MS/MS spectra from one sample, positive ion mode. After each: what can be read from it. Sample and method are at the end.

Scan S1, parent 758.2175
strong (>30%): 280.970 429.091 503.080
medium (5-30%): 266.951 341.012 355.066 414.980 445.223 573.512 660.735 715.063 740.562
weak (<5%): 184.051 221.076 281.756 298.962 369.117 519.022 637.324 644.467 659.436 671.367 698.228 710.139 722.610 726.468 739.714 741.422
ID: Reads as siloxane background ion. A better scan would help confirm this. Estimated probability 0.93. It comes off at 2.0 min.

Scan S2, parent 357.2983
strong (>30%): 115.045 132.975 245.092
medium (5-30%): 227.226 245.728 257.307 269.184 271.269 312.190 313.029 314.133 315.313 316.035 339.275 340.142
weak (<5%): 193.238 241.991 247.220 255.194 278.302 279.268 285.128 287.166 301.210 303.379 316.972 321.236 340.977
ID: Ion formula probably C21H41O4+. A better scan would help confirm this. Much of the strong signal is not assigned to this ion. It comes off at 2.0 min.

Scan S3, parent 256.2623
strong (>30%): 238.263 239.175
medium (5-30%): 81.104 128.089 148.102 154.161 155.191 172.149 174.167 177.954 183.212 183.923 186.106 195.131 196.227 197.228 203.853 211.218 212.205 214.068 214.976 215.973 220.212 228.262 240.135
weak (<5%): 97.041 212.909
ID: Ion formula probably C16H34NO+. Much of the strong signal is not assigned to this ion. It comes off at 2.1 min.

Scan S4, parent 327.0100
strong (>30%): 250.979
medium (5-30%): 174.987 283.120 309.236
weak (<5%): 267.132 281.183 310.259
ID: Tentative formulas, best first: C14H8NaO8+ 0.11. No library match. It comes off at 2.2 min.

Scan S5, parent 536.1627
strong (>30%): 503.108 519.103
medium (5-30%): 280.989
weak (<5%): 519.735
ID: Reads as siloxane background ion. A better scan would help confirm this. Estimated probability 0.93. It comes off at 2.3 min.

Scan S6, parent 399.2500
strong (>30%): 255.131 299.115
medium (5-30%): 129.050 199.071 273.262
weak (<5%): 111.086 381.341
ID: Ion formula probably C18H40O7P+. A better scan would help confirm this. Much of the strong signal is not assigned to this ion. It comes off at 2.3 min.

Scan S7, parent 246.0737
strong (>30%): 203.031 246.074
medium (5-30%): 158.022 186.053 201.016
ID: Losses from the precursor: C2H7N to 201.016, C2H4O2 to 186.053. Formula: undetermined. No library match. It comes off at 2.5 min.

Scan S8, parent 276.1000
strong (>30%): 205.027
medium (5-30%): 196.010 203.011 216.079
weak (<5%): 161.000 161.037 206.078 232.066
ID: Tentative formulas, best first: C18H14NO2+ 0.75; C10H18N3O4S+ 0.25. The first would be C18H13NO2 as [M+H]+. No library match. It comes off at 2.6 min.

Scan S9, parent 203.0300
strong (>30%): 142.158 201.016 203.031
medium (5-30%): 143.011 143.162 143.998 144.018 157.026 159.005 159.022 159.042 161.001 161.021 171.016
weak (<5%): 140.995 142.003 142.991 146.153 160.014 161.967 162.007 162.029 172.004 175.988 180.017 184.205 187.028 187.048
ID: Losses from the precursor: C2H2O to 161.021, CO2 to 159.042, CH2O2 to 157.026. Formula: undetermined. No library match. It comes off at 2.6 min.

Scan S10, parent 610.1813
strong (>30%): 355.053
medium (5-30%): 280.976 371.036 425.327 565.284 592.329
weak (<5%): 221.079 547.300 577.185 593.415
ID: Reads as siloxane background ion. A better scan would help confirm this. Estimated probability 0.93. It comes off at 2.7 min.

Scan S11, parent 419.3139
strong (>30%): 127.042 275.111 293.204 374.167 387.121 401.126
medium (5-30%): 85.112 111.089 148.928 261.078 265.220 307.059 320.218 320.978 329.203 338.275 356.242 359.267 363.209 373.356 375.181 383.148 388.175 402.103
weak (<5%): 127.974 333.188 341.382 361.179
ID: Ion formula probably C26H43O4+. Much of the strong signal is not assigned to this ion. It comes off at 2.7 min.

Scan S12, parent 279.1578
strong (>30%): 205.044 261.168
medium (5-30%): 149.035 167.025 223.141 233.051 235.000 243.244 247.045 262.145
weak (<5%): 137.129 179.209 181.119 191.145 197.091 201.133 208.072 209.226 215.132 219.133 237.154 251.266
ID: Ion formula C16H23O4+; adduct and structure open. A better scan would help confirm this. Much of the strong signal is not assigned to this ion. It comes off at 2.8 min.

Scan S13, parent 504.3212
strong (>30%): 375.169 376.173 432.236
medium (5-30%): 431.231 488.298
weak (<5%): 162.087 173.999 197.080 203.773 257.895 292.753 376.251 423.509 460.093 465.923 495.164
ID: Ion formula probably C29H47NO4P+. This ion alone may not settle the call. Much of the strong signal is not assigned to this ion. It comes off at 2.8 min.

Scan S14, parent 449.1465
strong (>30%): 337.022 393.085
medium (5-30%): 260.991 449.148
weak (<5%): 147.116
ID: Ion formula probably C19H31O8P2+. A better scan would help confirm this. Estimated probability 0.71. It comes off at 2.9 min.
Peaks: 260.991 = C5H11O8P2+; 337.022 = C11H15O8P2+; 393.085 = C15H23O8P2+ (loss of C4H8); 449.148 = C19H31O8P2+ precursor
Structure candidates for C19H30O8P2 [M+H]+, most likely first: CC(C)(C)c1ccc(OP2(=O)OCC3(COP(=O)(O)OC3)CO2)c(C(C)(C)C)c1 (32%); something else (68%)

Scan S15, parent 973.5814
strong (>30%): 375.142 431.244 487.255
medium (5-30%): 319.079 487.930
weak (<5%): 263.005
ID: Ion formula probably C58H87O8P2+. This ion alone may not settle the call. Estimated probability 0.55. It comes off at 2.9 min.
Peaks: 431.244 = C22H41O4P2+

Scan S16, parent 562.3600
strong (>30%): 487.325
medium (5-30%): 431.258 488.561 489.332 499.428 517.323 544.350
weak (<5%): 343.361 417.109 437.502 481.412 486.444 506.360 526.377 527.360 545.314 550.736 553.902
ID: Losses from the precursor: H2O to 544.350. Tentative formulas, best first: C27H53N3O7P+ 0.14. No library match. It comes off at 3.0 min.

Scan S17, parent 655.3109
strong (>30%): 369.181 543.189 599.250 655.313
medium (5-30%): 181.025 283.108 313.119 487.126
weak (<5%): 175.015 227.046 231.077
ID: Losses from the precursor: C4H8 to 599.250. Tentative formulas, best first: C40H44N2NaO5+ 0.49. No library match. It comes off at 3.0 min.

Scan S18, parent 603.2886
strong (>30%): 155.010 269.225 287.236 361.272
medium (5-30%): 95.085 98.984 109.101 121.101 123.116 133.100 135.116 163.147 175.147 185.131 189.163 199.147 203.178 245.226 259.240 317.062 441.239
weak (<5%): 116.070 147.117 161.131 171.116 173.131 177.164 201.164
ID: Ion formula probably C29H48O11P+. Estimated probability 0.69. It comes off at 3.0 min.
Peaks: 95.085 = C7H11+; 98.984 = H4O4P+; 109.101 = C8H13+; 121.101 = C9H13+; 123.116 = C9H15+; 133.100 = C10H13+; 135.116 = C10H15+; 147.117 = C11H15+; 155.010 = C3H8O5P+; 161.131 = C12H17+; 163.147 = C12H19+; 171.116 = C13H15+; 173.131 = C13H17+; 175.147 = C13H19+; 185.131 = C14H17+; 189.163 = C14H21+; 199.147 = C15H19+; 203.178 = C15H23+; 245.226 = C18H29+; 259.240 = C19H31+; 269.225 = C20H29+; 287.236 = C20H31O+; 317.062 = C9H18O10P+; 361.272 = C23H37O3+; 441.239 = C23H38O6P+

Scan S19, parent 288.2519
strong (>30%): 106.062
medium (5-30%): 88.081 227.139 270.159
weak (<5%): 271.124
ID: Ion formula probably C16H34NO3+. Estimated probability 0.86. It comes off at 3.2 min.

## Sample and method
Organism: Mus musculus
Mass spectrometer: LTQ Orbitrap Velos
Preparation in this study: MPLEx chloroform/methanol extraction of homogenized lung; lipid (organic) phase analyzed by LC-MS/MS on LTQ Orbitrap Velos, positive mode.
Time: 1 days
Material: lung
Method: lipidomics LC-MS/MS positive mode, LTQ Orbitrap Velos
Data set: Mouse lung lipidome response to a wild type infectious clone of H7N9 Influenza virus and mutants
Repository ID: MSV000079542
